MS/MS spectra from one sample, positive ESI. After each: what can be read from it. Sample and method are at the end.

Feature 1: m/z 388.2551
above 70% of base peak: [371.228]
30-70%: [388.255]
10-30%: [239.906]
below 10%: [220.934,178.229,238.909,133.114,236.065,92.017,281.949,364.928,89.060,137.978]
Likely Octaethylene glycol, OCCOCCOCCOCCOCCOCCOCCOCCO (C16H34O9, [M+NH4]+). A better scan would help confirm this. (p = 0.77). Collision energy 10.
Peaks: 388.255 C16H38NO9+ (precursor); 371.228 C16H35O9+ (loss of NH3); 89.060 C4H9O2+ (*CCOCCO)
Candidates for C16H34O9 [M+NH4]+, with the chance of each: Octaethylene glycol, OCCOCCOCCOCCOCCOCCOCCOCCO 77%; none of these 23%

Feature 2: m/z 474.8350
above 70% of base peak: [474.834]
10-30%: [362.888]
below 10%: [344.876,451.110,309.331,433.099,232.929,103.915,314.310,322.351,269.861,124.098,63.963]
Reads as inorganic or metal-containing ion. A better scan would help confirm this. (p = 0.72). Collision energy 10.

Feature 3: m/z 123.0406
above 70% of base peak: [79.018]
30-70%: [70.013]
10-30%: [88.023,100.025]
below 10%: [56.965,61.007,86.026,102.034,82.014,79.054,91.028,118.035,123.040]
Probably not a sample metabolite as such: magnesium adduct ion, MgC4H7N2O+. (p = 0.75). Collision energy 15.

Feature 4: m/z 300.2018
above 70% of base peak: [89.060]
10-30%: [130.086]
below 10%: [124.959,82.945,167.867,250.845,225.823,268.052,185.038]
Tentative composition C12H30NO7+. (p = 0.57). Collision energy 60.
Peaks: 89.060 C4H9O2+
Candidates for C12H26O7 [M+NH4]+, with the chance of each: Hexaethylene glycol, OCCOCCOCCOCCOCCOCCO 45%; none of these 55%

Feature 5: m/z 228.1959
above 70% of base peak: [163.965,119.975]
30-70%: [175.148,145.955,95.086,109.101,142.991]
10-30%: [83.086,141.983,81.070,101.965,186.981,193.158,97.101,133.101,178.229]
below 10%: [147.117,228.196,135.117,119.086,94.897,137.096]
Tentative composition C13H26NO2+. Much of the strong signal is not assigned to this ion. Collision energy 20.

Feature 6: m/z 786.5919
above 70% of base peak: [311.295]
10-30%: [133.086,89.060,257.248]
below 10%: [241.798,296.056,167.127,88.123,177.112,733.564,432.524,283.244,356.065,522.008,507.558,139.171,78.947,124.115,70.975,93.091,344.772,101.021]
[M+NH4]+ of C40H80O13; a weak lead is CCCCCCCCCCCCCCCCCC(=O)OCCOCCOCCOCCOCCOCCOCCOCCOCCOCCOCCO or something close to it. A better scan would help confirm this. (p = 0.62). Collision energy 20.
Peaks: 311.295 C20H39O2+; 257.248 C16H33O2+; 177.112 C8H17O4+; 133.086 C6H13O3+; 89.060 C4H9O2+
Candidates for C40H80O13 [M+NH4]+, with the chance of each: CCCCCCCCCCCCCCCCCC(=O)OCCOCCOCCOCCOCCOCCOCCOCCOCCOCCOCCO 62%; none of these 38%

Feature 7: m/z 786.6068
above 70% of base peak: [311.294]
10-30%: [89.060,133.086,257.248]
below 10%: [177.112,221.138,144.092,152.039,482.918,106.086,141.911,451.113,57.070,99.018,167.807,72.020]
Low-mass fragments fit 133.086 C6H13O3+, 89.060 C4H9O2+. Collision energy 20.

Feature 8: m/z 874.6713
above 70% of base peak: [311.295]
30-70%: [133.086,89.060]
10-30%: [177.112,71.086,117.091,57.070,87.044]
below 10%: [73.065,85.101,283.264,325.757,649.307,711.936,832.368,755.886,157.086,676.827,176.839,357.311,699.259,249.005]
Low-mass fragments fit 157.086 C8H13O3+, 133.086 C6H13O3+, 117.091 C6H13O2+, 89.060 C4H9O2+, 87.044 C4H7O2+, 85.101 C6H13+, 73.065 C4H9O+, 71.086 C5H11+, 57.070 C4H9+. Collision energy 20.

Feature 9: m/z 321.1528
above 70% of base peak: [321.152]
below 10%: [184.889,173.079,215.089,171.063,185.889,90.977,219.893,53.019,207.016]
Likely formula C12H26O8 ([M+Na]+, ion C12H26NaO8+). Collision energy 25.

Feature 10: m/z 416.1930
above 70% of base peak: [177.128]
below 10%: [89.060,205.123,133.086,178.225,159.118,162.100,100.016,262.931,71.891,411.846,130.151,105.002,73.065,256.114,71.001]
Low-mass fragments fit 133.086 C6H13O3+, 89.060 C4H9O2+. Collision energy 25.

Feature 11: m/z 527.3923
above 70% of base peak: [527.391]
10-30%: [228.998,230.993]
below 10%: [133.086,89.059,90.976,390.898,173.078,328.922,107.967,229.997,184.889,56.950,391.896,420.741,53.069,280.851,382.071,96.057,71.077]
Low-mass fragments fit 133.086 C6H13O3+, 89.059 C4H9O2+. Collision energy 30.

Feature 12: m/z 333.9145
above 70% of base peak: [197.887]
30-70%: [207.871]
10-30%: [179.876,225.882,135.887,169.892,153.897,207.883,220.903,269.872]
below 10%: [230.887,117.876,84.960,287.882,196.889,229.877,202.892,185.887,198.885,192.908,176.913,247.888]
Reads as inorganic or metal-containing ion. (p = 0.80). Collision energy 40.

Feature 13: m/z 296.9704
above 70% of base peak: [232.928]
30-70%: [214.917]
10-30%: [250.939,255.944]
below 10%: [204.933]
Reads as inorganic or metal-containing ion. (p = 0.80). Collision energy 20.

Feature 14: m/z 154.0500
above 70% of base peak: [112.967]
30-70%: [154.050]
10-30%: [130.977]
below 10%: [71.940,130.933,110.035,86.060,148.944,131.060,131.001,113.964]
Tentative composition C7H8NO3+. This spectrum alone may not be enough to confirm it. Much of the strong signal is not assigned to this ion. Collision energy 10.

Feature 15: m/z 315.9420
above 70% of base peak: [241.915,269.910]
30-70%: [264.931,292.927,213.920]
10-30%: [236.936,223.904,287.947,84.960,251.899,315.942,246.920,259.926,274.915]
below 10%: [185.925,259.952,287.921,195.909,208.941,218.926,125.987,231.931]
Reads as inorganic or metal-containing ion. (p = 0.65). Collision energy 30.

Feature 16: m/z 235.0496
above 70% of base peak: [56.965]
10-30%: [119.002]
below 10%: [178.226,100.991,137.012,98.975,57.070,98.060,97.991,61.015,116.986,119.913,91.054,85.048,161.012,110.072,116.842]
Probably not a sample metabolite as such: calcium adduct ion, CaC7H15O6+. (p = 0.62). Collision energy 60.

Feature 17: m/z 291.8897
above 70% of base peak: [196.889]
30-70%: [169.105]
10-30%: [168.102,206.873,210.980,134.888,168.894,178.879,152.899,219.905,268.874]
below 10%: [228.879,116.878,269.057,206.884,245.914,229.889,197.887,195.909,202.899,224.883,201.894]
Reads as inorganic or metal-containing ion. (p = 0.65). Collision energy 30.

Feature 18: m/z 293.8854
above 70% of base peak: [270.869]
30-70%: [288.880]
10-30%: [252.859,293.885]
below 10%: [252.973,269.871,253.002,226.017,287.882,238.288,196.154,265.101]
Reads as inorganic or metal-containing ion. (p = 0.80). Collision energy 10.

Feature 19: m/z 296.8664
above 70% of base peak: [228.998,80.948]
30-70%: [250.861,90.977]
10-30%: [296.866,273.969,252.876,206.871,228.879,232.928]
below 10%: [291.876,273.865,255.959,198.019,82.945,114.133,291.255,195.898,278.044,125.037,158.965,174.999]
Reads as inorganic or metal-containing ion. (p = 0.80). Collision energy 10.

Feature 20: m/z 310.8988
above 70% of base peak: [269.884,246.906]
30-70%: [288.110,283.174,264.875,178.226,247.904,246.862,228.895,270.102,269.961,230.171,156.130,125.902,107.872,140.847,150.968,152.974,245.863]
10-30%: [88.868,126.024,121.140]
Reads as inorganic or metal-containing ion. (p = 0.65). Collision energy 10.

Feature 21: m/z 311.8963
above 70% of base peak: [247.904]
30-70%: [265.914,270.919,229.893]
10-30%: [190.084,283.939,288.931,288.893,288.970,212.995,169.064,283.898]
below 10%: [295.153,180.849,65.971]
Reads as inorganic or metal-containing ion. (p = 0.80). Collision energy 10.

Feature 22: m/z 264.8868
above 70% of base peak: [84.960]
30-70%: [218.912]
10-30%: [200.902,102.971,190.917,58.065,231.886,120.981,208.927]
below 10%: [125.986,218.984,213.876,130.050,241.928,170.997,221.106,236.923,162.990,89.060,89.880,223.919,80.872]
Reads as inorganic or metal-containing ion. (p = 0.80). Collision energy 30.

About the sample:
Study organism: Homo sapiens
Study: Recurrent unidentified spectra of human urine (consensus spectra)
